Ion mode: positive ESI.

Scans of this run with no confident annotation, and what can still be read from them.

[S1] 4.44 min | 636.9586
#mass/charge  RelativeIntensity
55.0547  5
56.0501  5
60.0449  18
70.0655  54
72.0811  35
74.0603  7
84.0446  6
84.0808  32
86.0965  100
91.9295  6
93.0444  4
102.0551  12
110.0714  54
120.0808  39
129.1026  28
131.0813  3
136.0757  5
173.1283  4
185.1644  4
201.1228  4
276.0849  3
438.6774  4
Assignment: By mass alone: 136.0757 C8H10NO+, 129.1026 C6H13N2O+, 120.0808 C8H10N+, 110.0714 C5H8N3+, 102.0551 C4H8NO2+, 86.0965 C5H12N+, 84.0808 C5H10N+, 84.0446 C4H6NO+, 74.0603 C3H8NO+, 72.0811 C4H10N+, 70.0655 C4H8N+, 60.0449 C2H6NO+, 55.0547 C4H7+. Possible markers: 120.0808 (phenylalanine immonium), 110.0714 (histidine immonium), 86.0965 (leucine or isoleucine immonium).

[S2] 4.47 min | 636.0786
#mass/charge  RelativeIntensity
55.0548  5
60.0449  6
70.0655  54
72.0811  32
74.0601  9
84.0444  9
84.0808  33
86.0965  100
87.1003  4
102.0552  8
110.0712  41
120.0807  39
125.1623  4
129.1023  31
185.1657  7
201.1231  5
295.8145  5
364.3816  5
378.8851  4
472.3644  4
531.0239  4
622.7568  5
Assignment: By mass alone: 129.1023 C6H13N2O+, 120.0807 C8H10N+, 110.0712 C5H8N3+, 102.0552 C4H8NO2+, 86.0965 C5H12N+, 84.0808 C5H10N+, 84.0444 C4H6NO+, 74.0601 C3H8NO+, 72.0811 C4H10N+, 70.0655 C4H8N+, 60.0449 C2H6NO+. Possible markers: 120.0807 (phenylalanine immonium), 110.0712 (histidine immonium), 86.0965 (leucine or isoleucine immonium).

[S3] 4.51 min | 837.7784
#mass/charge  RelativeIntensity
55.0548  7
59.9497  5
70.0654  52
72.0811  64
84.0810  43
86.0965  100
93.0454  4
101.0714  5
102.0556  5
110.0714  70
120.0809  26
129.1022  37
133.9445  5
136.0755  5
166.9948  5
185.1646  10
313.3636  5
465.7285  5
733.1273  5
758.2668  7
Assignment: By mass alone: 129.1022 C6H13N2O+, 120.0809 C8H10N+, 110.0714 C5H8N3+, 101.0714 C4H9N2O+, 86.0965 C5H12N+, 84.0810 C5H10N+, 72.0811 C4H10N+, 70.0654 C4H8N+, 55.0548 C4H7+. Possible markers: 120.0809 (phenylalanine immonium), 110.0714 (histidine immonium), 86.0965 (leucine or isoleucine immonium).

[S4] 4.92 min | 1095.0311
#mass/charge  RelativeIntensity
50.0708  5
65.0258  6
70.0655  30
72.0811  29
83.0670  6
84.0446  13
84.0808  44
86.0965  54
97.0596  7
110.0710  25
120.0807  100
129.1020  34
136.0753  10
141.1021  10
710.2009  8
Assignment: By mass alone: 141.1021 C7H13N2O+, 129.1020 C6H13N2O+, 120.0807 C8H10N+, 110.0710 C5H8N3+, 86.0965 C5H12N+, 84.0808 C5H10N+, 84.0446 C4H6NO+, 72.0811 C4H10N+, 70.0655 C4H8N+. Possible markers: 120.0807 (phenylalanine immonium), 110.0710 (histidine immonium), 86.0965 (leucine or isoleucine immonium).

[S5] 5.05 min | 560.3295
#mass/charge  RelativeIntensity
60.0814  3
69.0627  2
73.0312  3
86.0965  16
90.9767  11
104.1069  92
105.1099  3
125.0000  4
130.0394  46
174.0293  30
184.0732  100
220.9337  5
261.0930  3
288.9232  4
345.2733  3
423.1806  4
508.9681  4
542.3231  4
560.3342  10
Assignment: Tentative composition C26H52NNaO8P+. This ion alone may not settle the call.
Assigned peaks: m/z 86.0965 C5H12N+; m/z 104.1069 C5H14NO+; m/z 174.0293 C4H10NNaO3P+; m/z 560.3342 precursor

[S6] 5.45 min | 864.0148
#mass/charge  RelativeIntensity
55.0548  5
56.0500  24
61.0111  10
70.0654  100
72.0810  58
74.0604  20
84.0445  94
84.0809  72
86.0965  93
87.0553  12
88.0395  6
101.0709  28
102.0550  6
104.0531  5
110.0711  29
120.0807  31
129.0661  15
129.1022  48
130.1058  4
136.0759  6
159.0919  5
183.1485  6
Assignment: By mass alone: 159.0919 C10H11N2+, 136.0759 C8H10NO+, 129.1022 C6H13N2O+, 129.0661 C5H9N2O2+, 120.0807 C8H10N+, 110.0711 C5H8N3+, 102.0550 C4H8NO2+, 101.0709 C4H9N2O+, 88.0395 C3H6NO2+, 87.0553 C3H7N2O+, 86.0965 C5H12N+, 84.0809 C5H10N+, 84.0445 C4H6NO+, 74.0604 C3H8NO+, 72.0810 C4H10N+, 70.0654 C4H8N+, 56.0500 C3H6N+, 55.0548 C4H7+. Possible markers: 120.0807 (phenylalanine immonium), 110.0711 (histidine immonium), 86.0965 (leucine or isoleucine immonium).

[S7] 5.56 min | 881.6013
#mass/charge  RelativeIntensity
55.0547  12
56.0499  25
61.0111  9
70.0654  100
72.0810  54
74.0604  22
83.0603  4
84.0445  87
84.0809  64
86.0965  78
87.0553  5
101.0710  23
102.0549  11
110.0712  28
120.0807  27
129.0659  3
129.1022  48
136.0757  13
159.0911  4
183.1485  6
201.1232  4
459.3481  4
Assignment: By mass alone: 136.0757 C8H10NO+, 129.1022 C6H13N2O+, 120.0807 C8H10N+, 110.0712 C5H8N3+, 102.0549 C4H8NO2+, 101.0710 C4H9N2O+, 86.0965 C5H12N+, 84.0809 C5H10N+, 84.0445 C4H6NO+, 74.0604 C3H8NO+, 72.0810 C4H10N+, 70.0654 C4H8N+, 56.0499 C3H6N+, 55.0547 C4H7+. Possible markers: 120.0807 (phenylalanine immonium), 110.0712 (histidine immonium), 86.0965 (leucine or isoleucine immonium).

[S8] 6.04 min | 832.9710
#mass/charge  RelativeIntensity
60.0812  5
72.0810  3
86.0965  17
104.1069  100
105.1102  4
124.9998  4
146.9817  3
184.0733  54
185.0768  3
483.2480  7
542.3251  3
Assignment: By mass alone: 104.1069 C5H14NO+, 86.0965 C5H12N+. Possible markers: 104.1069 (choline).

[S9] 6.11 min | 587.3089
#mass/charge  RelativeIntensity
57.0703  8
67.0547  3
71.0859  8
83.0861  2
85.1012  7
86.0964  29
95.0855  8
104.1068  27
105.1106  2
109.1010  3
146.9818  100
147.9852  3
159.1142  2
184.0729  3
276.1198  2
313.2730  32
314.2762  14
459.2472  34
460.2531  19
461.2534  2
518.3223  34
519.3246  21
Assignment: By mass alone: 104.1068 C5H14NO+, 95.0855 C7H11+, 86.0964 C5H12N+, 85.1012 C6H13+, 71.0859 C5H11+, 57.0703 C4H9+. Possible markers: 104.1068 (choline).

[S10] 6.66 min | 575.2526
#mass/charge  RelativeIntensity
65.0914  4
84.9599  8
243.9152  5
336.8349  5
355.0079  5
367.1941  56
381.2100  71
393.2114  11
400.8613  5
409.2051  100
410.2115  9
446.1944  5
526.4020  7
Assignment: Tentative formulas, best first: C27H43O11S+ (score 0.14, explains 72%).

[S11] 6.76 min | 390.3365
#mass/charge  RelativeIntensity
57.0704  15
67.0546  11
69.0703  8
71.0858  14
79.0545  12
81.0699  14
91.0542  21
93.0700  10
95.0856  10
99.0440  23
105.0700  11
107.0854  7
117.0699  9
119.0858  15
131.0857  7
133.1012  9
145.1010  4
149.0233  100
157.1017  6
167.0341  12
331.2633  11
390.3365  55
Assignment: Tentative composition C25H44NO2+.
Assigned peaks: m/z 57.0704 C4H9+; m/z 67.0546 C5H7+; m/z 69.0703 C5H9+; m/z 71.0858 C5H11+; m/z 79.0545 C6H7+; m/z 81.0699 C6H9+; m/z 91.0542 C7H7+; m/z 93.0700 C7H9+; m/z 95.0856 C7H11+; m/z 99.0440 C5H7O2+; m/z 105.0700 C8H9+; m/z 107.0854 C8H11+; m/z 117.0699 C9H9+; m/z 119.0858 C9H11+; m/z 131.0857 C10H11+; m/z 133.1012 C10H13+; m/z 157.1017 C12H13+; m/z 331.2633 C22H35O2+ loss of C3H9N; m/z 390.3365 precursor

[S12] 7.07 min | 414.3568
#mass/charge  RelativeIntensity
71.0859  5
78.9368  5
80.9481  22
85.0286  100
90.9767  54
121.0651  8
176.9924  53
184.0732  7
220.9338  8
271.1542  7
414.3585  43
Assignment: Tentative composition C24H48NO4+.

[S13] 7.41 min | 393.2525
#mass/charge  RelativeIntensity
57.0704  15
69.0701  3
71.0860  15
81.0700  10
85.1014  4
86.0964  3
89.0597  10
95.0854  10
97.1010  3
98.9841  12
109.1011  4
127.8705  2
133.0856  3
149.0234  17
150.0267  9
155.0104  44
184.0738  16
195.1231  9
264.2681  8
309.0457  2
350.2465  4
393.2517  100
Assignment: By mass alone: 133.0856 C6H13O3+, 109.1011 C8H13+, 97.1010 C7H13+, 95.0854 C7H11+, 89.0597 C4H9O2+, 86.0964 C5H12N+, 85.1014 C6H13+, 81.0700 C6H9+, 71.0860 C5H11+, 69.0701 C5H9+, 57.0704 C4H9+. Possible markers: 89.0597 (polyethylene glycol unit).

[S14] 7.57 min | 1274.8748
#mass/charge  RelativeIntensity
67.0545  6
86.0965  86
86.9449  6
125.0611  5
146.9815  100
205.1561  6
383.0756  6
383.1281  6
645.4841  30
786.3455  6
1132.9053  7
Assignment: By mass alone: 86.0965 C5H12N+, 67.0545 C5H7+. Possible markers: 86.0965 (leucine or isoleucine immonium).

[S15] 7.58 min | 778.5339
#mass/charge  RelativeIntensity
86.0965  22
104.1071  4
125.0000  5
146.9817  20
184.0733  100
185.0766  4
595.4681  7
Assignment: Tentative composition C42H78NNaO8P+. This scan alone may not settle the call.
Assigned peaks: m/z 86.0965 C5H12N+; m/z 104.1071 C5H14NO+; m/z 146.9817 C2H5NaO4P+

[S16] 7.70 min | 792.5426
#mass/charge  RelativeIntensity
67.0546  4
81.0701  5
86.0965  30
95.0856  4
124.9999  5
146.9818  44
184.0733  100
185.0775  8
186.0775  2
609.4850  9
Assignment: By mass alone: 86.0965 C5H12N+, 81.0701 C6H9+.

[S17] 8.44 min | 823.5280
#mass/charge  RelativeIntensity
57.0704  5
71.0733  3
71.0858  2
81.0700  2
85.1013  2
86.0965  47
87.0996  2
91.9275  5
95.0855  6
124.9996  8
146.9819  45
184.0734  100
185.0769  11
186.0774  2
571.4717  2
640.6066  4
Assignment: By mass alone: 95.0855 C7H11+, 86.0965 C5H12N+.

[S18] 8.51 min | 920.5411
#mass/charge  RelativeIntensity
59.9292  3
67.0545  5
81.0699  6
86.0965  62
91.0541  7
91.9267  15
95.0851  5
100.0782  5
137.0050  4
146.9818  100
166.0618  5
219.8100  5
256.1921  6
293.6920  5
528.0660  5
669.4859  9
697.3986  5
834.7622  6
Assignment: By mass alone: 95.0851 C7H11+, 91.0541 C7H7+, 86.0965 C5H12N+, 81.0699 C6H9+, 67.0545 C5H7+. Possible markers: 86.0965 (leucine or isoleucine immonium).

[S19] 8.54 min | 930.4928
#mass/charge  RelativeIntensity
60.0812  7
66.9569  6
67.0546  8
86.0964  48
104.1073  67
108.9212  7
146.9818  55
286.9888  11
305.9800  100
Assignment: By mass alone: 104.1073 C5H14NO+, 86.0964 C5H12N+, 67.0546 C5H7+, 60.0812 C3H10N+. Possible markers: 104.1073 (choline), 86.0964 (leucine or isoleucine immonium).

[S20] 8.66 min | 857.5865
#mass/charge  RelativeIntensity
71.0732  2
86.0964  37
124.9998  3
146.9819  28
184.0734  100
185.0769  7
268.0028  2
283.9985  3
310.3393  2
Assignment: Tentative composition C48H84NNaO8P+. What was isolated is the M+1 isotope of that ion.
